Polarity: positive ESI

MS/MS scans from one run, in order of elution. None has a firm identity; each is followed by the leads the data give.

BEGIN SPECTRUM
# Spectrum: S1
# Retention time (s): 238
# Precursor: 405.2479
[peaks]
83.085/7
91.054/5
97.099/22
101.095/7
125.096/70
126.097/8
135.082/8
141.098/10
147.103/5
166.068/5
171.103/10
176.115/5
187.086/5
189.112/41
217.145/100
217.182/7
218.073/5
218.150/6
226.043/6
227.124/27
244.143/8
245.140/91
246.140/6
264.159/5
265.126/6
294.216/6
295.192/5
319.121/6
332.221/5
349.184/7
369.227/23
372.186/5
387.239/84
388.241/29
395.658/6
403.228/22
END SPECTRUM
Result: Best ion formula, uncertain: C20H37O8+. A better scan would help confirm this.

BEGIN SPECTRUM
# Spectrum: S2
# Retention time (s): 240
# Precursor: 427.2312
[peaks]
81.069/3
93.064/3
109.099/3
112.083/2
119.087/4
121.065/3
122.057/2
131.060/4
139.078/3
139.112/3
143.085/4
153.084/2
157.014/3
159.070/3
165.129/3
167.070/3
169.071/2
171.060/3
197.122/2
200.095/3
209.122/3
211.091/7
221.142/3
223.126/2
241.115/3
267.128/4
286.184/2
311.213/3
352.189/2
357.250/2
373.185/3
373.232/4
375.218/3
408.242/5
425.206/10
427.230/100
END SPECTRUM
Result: Best ion formula, uncertain: C20H36NaO8+. A better scan would help confirm this.

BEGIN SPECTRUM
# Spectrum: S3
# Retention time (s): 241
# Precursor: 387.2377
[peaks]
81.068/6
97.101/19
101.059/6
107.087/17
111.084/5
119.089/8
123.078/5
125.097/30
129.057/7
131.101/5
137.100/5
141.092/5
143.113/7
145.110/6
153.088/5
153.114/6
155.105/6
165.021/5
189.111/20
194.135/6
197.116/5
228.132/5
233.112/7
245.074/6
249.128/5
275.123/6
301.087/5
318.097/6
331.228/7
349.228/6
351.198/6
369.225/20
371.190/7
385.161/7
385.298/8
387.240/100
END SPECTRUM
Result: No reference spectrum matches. Formula: undetermined. Precursor loses H2O to 369.225. By mass alone: 97.101 C7H13+.

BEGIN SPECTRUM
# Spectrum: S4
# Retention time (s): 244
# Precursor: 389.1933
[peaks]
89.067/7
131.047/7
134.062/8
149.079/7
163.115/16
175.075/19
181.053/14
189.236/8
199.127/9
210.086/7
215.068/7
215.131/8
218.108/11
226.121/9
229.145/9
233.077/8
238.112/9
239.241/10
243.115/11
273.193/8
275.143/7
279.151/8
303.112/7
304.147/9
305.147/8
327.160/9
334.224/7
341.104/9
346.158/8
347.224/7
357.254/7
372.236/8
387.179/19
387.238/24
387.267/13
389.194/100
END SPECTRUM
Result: Best ion formula, uncertain: C20H30NaO6+.

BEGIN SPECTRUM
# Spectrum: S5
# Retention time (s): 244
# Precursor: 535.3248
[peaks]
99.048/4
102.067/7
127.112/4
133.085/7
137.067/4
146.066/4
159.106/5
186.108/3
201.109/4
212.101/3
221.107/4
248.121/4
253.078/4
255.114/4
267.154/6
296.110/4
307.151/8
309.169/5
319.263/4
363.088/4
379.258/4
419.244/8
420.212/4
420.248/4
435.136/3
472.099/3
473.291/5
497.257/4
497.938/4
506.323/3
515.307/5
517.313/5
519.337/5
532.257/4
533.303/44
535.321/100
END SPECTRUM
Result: Best ion formula, uncertain: C28H48NaO8+.

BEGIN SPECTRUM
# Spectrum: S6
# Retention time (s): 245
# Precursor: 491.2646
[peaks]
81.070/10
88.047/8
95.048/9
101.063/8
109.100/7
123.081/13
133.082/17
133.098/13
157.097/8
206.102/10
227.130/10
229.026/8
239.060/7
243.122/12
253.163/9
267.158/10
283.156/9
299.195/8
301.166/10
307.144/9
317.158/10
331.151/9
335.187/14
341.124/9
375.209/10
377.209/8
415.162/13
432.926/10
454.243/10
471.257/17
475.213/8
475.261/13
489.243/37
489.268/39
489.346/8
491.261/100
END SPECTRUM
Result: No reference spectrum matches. Formula: undetermined. Precursor loses HF to 471.257. By mass alone: 157.097 C7H13N2O2+, 81.070 C6H9+.

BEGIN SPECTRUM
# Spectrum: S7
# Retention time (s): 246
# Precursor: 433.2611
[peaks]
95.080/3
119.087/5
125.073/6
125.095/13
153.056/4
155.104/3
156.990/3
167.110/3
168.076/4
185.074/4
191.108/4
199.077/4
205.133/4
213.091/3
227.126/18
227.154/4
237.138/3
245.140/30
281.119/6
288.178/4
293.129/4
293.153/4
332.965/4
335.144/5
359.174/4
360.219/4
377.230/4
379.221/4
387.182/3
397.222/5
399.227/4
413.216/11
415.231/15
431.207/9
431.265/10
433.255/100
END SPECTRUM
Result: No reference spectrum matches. Formula: undetermined. By mass alone: 168.076 C7H10N3O2+.

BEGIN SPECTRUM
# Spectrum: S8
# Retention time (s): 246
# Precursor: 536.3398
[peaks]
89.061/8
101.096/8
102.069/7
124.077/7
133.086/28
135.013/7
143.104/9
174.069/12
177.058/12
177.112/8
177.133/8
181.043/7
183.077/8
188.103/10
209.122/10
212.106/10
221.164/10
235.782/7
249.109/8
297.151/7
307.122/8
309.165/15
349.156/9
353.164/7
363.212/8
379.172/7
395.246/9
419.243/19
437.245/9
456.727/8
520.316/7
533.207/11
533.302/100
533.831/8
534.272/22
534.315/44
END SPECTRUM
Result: Best ion formula, uncertain: C26H50NO10+. A better scan would help confirm this.

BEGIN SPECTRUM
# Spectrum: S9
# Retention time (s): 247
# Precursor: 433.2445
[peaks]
83.085/5 [C6H11+]
85.068/2
97.097/3
98.106/3
111.070/3
125.098/17
126.099/4
135.081/3
141.089/3
151.095/2
153.091/7 [C9H13O2+]
161.119/3
169.116/3
171.100/19
189.112/14 [C9H17O4+]
190.115/3
217.080/3
227.129/62
228.133/12
243.173/3
245.137/100 [C12H21O5+]
246.137/7
247.145/3
274.131/3
287.162/3
293.152/3
375.220/3
394.127/3
397.223/21
399.226/3
402.149/3
415.232/46 [C21H35O8+ loss of H2O]
416.235/9
417.232/3
417.262/2
431.242/13
END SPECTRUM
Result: Best ion formula, uncertain: C21H37O9+. A better scan would help confirm this.

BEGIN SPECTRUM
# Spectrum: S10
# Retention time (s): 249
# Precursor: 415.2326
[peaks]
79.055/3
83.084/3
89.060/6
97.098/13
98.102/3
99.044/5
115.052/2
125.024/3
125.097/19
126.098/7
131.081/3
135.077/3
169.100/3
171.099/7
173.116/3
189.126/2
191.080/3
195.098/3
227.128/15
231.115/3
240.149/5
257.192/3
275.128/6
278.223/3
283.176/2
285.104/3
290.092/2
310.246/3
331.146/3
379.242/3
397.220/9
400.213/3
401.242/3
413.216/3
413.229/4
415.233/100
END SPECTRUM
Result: Best ion formula, uncertain: C21H35O8+. A better scan would help confirm this.

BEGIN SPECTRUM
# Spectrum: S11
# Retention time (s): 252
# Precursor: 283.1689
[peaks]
86.065/2
97.071/2
103.055/1
107.049/100 [C7H7O+]
108.053/9
112.121/1
121.066/4
125.058/2
125.098/2
133.083/1
139.039/1
146.072/1
147.079/5 [C10H11O+]
153.024/1
153.090/2
157.099/2
169.085/1
175.088/2
184.095/2
185.099/1
189.128/17 [C13H17O+ loss of C6H6O]
191.085/1
200.074/2
208.111/1
213.093/2
223.107/2
227.046/2
228.080/2
236.098/3
243.010/2
254.076/1
257.127/2
259.142/2
265.167/4
281.130/3
283.167/32 [C19H23O2+ precursor]
END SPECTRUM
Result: C19H23O2+; most likely C19H22O2 as [M+H]+. No structure assigned. A better scan would help confirm this.

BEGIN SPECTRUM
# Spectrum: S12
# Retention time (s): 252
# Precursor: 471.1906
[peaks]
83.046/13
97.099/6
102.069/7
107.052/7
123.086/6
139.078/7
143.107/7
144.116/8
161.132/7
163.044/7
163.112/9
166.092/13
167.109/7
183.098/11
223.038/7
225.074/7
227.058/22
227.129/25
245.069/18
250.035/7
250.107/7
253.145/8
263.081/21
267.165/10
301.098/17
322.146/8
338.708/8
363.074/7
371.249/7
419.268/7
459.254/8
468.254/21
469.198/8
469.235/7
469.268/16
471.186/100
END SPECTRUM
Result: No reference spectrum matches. Formula: undetermined. By mass alone: 163.112 C11H15O+, 161.132 C12H17+, 143.107 C8H15O2+.

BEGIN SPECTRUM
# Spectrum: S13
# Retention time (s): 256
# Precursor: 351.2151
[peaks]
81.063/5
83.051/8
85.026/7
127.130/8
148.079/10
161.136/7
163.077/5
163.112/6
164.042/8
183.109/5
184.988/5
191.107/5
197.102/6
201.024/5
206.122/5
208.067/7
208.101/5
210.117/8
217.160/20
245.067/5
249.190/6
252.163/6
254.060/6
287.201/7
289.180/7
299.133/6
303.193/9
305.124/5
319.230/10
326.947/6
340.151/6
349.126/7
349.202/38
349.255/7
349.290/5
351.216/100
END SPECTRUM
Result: Composition C20H31O5+; not identified further. A better scan would help confirm this.

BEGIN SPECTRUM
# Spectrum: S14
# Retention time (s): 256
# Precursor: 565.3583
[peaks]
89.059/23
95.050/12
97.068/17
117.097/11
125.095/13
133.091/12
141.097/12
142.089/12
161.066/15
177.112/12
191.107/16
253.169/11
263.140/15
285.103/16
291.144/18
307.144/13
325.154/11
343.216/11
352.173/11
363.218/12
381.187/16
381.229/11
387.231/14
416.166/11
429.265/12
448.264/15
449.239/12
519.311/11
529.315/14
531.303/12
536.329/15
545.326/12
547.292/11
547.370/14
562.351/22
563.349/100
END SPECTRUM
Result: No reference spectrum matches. Formula: undetermined. By mass alone: 95.050 C6H7O+, 89.059 C4H9O2+. Often a marker: 89.059 (polyethylene glycol unit); isomers are possible.

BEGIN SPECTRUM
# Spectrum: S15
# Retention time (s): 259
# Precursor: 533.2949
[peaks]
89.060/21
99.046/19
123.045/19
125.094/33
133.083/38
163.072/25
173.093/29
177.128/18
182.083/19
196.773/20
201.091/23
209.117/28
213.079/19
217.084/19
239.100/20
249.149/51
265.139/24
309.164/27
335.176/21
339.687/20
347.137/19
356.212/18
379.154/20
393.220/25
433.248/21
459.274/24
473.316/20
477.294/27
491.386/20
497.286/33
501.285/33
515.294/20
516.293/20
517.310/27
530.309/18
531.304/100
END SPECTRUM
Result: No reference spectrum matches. Formula: undetermined. By mass alone: 123.045 C7H7O2+, 89.060 C4H9O2+. Often a marker: 89.060 (polyethylene glycol unit); isomers are possible.
